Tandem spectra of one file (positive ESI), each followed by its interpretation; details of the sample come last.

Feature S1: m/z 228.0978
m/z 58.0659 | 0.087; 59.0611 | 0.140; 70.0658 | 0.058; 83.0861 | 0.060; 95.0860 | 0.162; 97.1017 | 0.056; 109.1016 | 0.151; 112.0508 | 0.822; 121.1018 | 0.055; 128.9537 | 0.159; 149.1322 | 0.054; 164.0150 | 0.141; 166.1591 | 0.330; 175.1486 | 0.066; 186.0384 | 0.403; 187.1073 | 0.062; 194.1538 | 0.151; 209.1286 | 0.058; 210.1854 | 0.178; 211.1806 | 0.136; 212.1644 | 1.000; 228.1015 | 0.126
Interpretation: Best ion formula, uncertain: C9H14N3O4+. The call may need more than this one scan.

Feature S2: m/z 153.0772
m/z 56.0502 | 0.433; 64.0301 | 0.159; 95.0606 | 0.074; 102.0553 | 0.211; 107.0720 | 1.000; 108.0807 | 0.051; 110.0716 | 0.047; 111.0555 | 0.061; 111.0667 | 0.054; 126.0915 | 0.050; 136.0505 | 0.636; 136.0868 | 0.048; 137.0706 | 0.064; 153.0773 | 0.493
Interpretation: Losses from the precursor: NH3 to 136.0505, CH2O2 to 107.0720. Fragments with one fitting formula: 111.0667 C4H7N4+, 111.0555 C5H7N2O+, 108.0807 C7H10N+, 102.0553 C4H8NO2+, 95.0606 C5H7N2+.

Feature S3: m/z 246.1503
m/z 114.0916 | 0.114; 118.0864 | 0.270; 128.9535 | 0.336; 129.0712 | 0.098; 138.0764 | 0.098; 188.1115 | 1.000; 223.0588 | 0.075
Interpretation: Fragments with one fitting formula: 114.0916 C6H12NO+.

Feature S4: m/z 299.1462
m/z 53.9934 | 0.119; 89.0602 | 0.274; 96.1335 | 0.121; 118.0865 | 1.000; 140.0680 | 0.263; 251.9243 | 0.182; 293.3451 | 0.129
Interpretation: Fragments with one fitting formula: 118.0865 C5H12NO2+, 89.0602 C4H9O2+. Often a marker: 89.0602 (polyethylene glycol unit); isomers are possible.

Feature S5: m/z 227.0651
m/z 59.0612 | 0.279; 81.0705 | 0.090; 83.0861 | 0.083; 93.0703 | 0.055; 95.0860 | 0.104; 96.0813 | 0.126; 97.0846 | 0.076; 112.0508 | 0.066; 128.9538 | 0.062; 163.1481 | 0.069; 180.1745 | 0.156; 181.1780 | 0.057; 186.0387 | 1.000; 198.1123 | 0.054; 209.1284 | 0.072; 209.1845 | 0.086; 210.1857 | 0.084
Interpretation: Fragments with one fitting formula: 96.0813 C6H10N+.

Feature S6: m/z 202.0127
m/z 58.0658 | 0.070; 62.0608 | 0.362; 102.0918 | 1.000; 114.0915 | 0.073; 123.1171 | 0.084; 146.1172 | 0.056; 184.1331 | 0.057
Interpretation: Not annotated.

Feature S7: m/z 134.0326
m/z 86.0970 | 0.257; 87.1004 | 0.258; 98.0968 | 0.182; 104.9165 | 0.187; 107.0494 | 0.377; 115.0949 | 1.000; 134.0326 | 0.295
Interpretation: Ion formula C4H5N3NaO+; adduct and structure open. Another ion of the same compound would help confirm this.

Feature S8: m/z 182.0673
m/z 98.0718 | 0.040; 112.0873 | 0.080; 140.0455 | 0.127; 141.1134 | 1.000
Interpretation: Fragments with one fitting formula: 140.0455 C5H6N3O2+.

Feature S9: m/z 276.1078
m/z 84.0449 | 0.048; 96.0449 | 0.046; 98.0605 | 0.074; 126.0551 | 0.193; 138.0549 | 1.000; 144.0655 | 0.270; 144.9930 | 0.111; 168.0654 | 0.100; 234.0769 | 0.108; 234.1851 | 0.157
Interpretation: Likely N-Acetylmuramic Acid, CC(=O)NC1C(O)OC(CO)C(O)C1OC(C)C(=O)O (C11H19NO8, [M+H-H2O]+). Estimated probability 0.75.
Chance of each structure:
- 75% N-Acetylmuramic Acid, CC(=O)NC1C(O)OC(CO)C(O)C1OC(C)C(=O)O as [M+H-H2O]+
- 13% CC(O)=NC1C2OCC(O2)C(O)C1OC(C)C(=O)O as [M+H]+
- 12% something else
Fragment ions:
- 84.0449 C4H6NO+
- 96.0449 C5H6NO+
- 98.0605 C5H8NO+
- 126.0551 C6H8NO2+
- 138.0549 C7H8NO2+
- 144.0655 C6H10NO3+
- 168.0654 C8H10NO3+

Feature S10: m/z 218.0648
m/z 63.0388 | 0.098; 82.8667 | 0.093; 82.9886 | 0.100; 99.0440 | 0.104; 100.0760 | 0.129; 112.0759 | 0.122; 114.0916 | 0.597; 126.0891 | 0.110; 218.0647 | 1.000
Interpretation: Fragments with one fitting formula: 114.0916 C6H12NO+, 112.0759 C6H10NO+, 100.0760 C5H10NO+, 99.0440 C5H7O2+.

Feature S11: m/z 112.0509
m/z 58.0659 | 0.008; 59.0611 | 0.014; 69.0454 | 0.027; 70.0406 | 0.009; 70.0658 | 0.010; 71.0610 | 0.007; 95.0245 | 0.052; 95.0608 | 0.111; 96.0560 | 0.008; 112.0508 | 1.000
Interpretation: C4H6N3O+; most likely C4H5N3O as [M+H]+. No structure assigned.

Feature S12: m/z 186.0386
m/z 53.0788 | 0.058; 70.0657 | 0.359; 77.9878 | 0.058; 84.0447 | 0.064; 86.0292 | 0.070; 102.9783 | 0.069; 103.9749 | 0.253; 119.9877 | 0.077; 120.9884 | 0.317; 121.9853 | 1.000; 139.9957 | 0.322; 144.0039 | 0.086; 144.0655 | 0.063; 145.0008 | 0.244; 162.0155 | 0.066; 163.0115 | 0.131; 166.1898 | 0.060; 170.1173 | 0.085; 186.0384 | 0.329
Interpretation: Fragments with one fitting formula: 84.0447 C4H6NO+.

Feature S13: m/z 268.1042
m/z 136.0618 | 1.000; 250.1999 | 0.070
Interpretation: Tentatively Adenosine, Nc1ncnc2c1ncn2C1OC(CO)C(O)C1O or a related isomer (C10H13N5O4, [M+H]+). Estimated probability 0.53.
Chance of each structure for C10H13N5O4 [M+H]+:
- 44% Adenosine, Nc1ncnc2c1ncn2C1OC(CO)C(O)C1O
- 4% 2-(hydroxymethyl)-5-(2-imino-1H-purin-9-yl)oxolane-3,4-diol, N=c1nc2c(c[nH]1)ncn2C1OC(CO)C(O)C1O
- 52% something else
Fragment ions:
- 136.0618 C5H6N5+

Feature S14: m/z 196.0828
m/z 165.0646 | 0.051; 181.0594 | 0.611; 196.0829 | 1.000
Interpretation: C7H10N5O2+; most likely C7H9N5O2 as [M+H]+. No structure assigned. Estimated probability 0.77.
Fragment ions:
- 181.0594 C6H7N5O2+•
- 196.0829 C7H10N5O2+ (precursor)

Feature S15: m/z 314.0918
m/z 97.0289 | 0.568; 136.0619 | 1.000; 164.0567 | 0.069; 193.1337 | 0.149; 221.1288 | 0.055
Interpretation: Fragments with one fitting formula: 164.0567 C6H6N5O+, 136.0619 C5H6N5+, 97.0289 C5H5O2+. Often a marker: 136.0619 (protonated adenine); isomers are possible. Ranked ion formulas (unconfirmed): C11H16N5O4S+ (score 0.41, explains 46%). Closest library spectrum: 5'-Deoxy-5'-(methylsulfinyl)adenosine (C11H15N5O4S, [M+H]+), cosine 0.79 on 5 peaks; too weak to name it.

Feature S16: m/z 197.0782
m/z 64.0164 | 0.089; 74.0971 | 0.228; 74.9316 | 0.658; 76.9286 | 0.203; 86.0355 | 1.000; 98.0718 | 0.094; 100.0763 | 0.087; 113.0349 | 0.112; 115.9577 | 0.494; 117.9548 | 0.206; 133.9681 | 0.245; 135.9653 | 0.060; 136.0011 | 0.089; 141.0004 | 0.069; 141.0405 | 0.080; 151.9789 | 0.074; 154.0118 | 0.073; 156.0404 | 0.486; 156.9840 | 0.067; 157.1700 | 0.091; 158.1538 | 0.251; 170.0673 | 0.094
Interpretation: Fragments with one fitting formula: 98.0718 C4H8N3+.

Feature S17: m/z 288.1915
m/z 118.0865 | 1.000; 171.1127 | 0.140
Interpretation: C13H26N3O4+; most likely C13H25N3O4 as [M+H]+. No structure assigned. Estimated probability 0.84.
Fragment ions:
- 118.0865 C5H12NO2+
- 171.1127 C8H15N2O2+

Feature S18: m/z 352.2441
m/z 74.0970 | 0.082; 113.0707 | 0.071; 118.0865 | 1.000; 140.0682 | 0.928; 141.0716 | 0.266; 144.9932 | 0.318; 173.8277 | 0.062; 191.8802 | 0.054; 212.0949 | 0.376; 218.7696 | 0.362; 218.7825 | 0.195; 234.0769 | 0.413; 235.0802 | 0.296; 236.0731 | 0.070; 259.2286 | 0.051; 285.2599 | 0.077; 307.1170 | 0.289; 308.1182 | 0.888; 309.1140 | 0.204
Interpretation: Fragments with one fitting formula: 118.0865 C5H12NO2+, 113.0707 C5H9N2O+.

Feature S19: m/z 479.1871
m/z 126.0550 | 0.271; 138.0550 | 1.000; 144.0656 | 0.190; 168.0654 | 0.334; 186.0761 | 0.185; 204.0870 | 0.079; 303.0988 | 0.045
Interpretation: [M+H-H2O]+ of C19H32N2O13; probably (NAG)(NAM)-None, CC(=O)NC1C(OC2C(CO)OC(O)C(NC(C)=O)C2OC(C)C(=O)O)OC(CO)C(O)C1O or a near isomer. Class: Organooxygen compounds. Estimated probability 0.80.
Chance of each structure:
- 47% (NAG)(NAM)-None, CC(=O)NC1C(OC2C(CO)OC(O)C(NC(C)=O)C2OC(C)C(=O)O)OC(CO)C(O)C1O as [M+H-H2O]+
- 7% (NAG)(anNAM)-None, CC(=O)NC1C(OC2C3COC(O3)C(NC(C)=O)C2OC(C)C(=O)O)OC(CO)C(O)C1O as [M+H]+
- 7% beta-MurNAc-(1->4)-GlcpNAc, CC(=O)NC1C(O)OC(CO)C(OC2OC(CO)C(O)C(OC(C)C(=O)O)C2NC(C)=O)C1O as [M+H-H2O]+
- 3% CC(=O)NC1C(OC(=O)C(C)OC2C(O)C(CO)OC(O)C2NC(C)=O)OC(CO)C(O)C1O as [M+H-H2O]+
- 36% something else
Fragment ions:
- 126.0550 C6H8NO2+
- 138.0550 C7H8NO2+
- 144.0656 C6H10NO3+
- 168.0654 C8H10NO3+
- 186.0761 C8H12NO4+
- 204.0870 C8H14NO5+

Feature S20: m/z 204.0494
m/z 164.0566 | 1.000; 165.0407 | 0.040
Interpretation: Fragments with one fitting formula: 164.0566 C6H6N5O+. Ranked ion formulas (unconfirmed): C6H7N5NaO2+ (score 0.13, explains 63%).

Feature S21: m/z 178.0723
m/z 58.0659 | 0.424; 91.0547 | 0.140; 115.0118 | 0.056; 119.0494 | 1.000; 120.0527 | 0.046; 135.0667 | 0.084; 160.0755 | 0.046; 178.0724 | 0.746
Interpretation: Fragments with one fitting formula: 135.0667 C6H7N4+.

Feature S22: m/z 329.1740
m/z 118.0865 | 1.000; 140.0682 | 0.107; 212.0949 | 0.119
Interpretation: Fragments with one fitting formula: 118.0865 C5H12NO2+. Ranked ion formulas (unconfirmed): C15H26ClN4O2+ (score 0.08, explains 67%).
